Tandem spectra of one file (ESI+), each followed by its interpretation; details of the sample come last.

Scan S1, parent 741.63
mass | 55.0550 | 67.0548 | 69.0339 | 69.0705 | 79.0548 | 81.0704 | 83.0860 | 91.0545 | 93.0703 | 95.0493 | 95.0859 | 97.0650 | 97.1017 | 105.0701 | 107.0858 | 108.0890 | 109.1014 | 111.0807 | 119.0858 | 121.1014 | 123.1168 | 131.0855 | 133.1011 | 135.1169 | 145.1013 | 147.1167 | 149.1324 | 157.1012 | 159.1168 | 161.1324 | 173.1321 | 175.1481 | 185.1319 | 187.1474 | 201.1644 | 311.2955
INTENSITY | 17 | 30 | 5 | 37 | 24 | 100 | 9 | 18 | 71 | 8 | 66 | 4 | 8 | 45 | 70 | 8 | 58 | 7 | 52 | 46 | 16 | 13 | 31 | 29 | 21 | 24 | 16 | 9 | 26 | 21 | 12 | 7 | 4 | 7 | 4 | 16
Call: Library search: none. No formula scored well. Small ions: 157.1012 C12H13+, 149.1324 C11H17+, 131.0855 C10H11+, 119.0858 C9H11+, 111.0807 C7H11O+, 109.1014 C8H13+, 107.0858 C8H11+, 105.0701 C8H9+, 97.1017 C7H13+, 95.0859 C7H11+, 95.0493 C6H7O+, 93.0703 C7H9+, 91.0545 C7H7+, 83.0860 C6H11+, 81.0704 C6H9+. Often a marker: 91.0545 (benzyl or tropylium); isomers are possible. Retention time: 516 s.

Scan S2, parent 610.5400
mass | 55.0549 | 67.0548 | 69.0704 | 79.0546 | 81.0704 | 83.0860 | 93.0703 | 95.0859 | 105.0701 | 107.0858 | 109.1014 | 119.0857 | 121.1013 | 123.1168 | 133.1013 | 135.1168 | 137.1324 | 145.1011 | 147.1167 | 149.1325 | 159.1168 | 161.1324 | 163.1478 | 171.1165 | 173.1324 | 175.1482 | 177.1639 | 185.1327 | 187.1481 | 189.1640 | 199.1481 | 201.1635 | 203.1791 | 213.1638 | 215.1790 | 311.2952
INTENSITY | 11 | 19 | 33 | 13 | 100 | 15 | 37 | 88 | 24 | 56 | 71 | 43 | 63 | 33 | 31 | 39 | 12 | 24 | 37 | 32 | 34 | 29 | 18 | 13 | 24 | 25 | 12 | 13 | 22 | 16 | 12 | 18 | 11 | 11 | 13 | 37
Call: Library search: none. No formula scored well. Small ions: 173.1324 C13H17+, 171.1165 C13H15+, 163.1478 C12H19+, 149.1325 C11H17+, 137.1324 C10H17+, 119.0857 C9H11+, 109.1014 C8H13+, 107.0858 C8H11+, 105.0701 C8H9+, 95.0859 C7H11+, 93.0703 C7H9+, 83.0860 C6H11+, 81.0704 C6H9+, 79.0546 C6H7+. Retention time: 528 s.

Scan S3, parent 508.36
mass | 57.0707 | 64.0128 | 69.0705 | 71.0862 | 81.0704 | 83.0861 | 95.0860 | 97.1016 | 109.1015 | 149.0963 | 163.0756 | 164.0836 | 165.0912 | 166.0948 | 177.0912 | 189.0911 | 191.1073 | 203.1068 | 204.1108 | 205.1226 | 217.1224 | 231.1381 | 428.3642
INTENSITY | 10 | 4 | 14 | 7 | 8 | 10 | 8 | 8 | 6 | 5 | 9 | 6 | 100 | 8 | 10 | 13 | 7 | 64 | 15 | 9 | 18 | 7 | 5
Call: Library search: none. No formula scored well. Small ions: 165.0912 C10H13O2+, 109.1015 C8H13+, 97.1016 C7H13+, 95.0860 C7H11+, 83.0861 C6H11+, 81.0704 C6H9+. Retention time: 536 s.

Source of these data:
Sample origin: Euphorbiaceae
Acquired on: Q-Exactive Plus
Preparation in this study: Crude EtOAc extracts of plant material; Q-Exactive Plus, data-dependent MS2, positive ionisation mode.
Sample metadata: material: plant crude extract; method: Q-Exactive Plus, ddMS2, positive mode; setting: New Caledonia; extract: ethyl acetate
Title: New Caledonian Euphorbiaceae part1
